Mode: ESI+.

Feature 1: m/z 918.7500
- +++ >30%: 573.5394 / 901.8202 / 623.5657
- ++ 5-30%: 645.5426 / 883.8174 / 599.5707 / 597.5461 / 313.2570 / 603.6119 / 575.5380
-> Tentative composition C59H100NO6+. Retention time: 68.0 min.

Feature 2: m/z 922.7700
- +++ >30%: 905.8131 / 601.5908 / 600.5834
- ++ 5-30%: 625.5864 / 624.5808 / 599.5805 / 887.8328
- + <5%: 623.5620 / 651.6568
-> Tentative composition C59H102NO6+. What was isolated is the M+2 isotope of that ion. Retention time: 68.0 min.

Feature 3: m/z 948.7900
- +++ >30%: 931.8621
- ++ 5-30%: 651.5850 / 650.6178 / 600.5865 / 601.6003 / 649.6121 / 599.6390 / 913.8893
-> Ion formula C59H107NNaO6+; adduct and structure open. Another ion of the same compound would help confirm this. Much of the strong signal is not assigned to this ion. Retention time: 68.1 min.

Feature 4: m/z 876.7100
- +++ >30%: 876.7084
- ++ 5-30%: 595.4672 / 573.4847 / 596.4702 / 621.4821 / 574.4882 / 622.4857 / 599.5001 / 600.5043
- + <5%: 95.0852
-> Tentative composition C55H96NaO6+. Retention time: 68.2 min.

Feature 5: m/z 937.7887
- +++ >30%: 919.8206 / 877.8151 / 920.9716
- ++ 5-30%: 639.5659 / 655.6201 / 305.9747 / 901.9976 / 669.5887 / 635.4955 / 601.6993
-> Tentative composition C59H105N2O6+. Another ion of the same compound would help confirm this. Retention time: 68.3 min.

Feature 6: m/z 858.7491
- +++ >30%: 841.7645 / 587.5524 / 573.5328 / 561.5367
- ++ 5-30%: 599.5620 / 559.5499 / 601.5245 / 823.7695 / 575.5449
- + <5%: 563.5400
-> Tentative composition C54H100NO6+. Retention time: 68.5 min.

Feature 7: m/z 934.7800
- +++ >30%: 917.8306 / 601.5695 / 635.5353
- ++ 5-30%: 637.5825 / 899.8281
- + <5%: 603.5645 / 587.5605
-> Tentative composition C60H104NO6+. Retention time: 68.6 min.

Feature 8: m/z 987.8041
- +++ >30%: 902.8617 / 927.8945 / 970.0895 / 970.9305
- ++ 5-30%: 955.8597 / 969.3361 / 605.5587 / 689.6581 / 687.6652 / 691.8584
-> Tentative composition C63H107N2O6+. Another ion of the same compound would help confirm this. Retention time: 68.6 min.

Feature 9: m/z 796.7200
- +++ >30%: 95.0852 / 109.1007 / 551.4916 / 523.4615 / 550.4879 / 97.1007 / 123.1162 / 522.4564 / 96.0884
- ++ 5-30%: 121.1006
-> Low-mass fragments fit 123.1162 C9H15+, 121.1006 C9H13+, 109.1007 C8H13+, 97.1007 C7H13+, 95.0852 C7H11+. Retention time: 68.6 min.

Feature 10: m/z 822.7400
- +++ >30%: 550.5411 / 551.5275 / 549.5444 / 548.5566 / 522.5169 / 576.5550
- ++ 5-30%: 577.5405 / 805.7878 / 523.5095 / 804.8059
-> Ion formula C51H98NO6+; adduct and structure open. What was isolated is the M+2 isotope of that ion. Retention time: 68.7 min.

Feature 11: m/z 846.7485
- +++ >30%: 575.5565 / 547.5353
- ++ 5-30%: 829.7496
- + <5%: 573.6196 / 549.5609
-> Ion formula C53H100NO6+; adduct and structure open. A better scan would help confirm this. Retention time: 68.7 min.

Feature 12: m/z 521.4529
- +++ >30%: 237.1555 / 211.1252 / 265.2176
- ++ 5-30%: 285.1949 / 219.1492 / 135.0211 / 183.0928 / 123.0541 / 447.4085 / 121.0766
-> Ion formula C33H61O4+; adduct and structure open. A better scan would help confirm this. Much of the strong signal is not assigned to this ion. Retention time: 68.7 min.

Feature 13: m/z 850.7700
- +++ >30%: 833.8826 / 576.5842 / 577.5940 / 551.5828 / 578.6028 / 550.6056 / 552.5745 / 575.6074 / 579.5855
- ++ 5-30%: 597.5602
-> Tentative composition C53H102NO6+. What was isolated is the M+2 isotope of that ion. Retention time: 69.0 min.

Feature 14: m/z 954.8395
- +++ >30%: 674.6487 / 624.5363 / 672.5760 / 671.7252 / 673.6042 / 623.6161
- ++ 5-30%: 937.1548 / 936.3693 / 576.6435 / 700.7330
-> Tentative composition C61H112NO6+. A better scan would help confirm this. Retention time: 69.0 min.

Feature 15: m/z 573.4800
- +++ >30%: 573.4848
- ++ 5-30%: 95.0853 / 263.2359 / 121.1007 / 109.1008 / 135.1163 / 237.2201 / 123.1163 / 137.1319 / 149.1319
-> Low-mass fragments fit 149.1319 C11H17+, 137.1319 C10H17+, 135.1163 C10H15+, 123.1163 C9H15+, 121.1007 C9H13+, 109.1008 C8H13+, 95.0853 C7H11+. Retention time: 69.0 min.

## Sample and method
Species: Mus musculus
Acquired on: LTQ Orbitrap Velos
Material: lung
Time: 2 days
Method: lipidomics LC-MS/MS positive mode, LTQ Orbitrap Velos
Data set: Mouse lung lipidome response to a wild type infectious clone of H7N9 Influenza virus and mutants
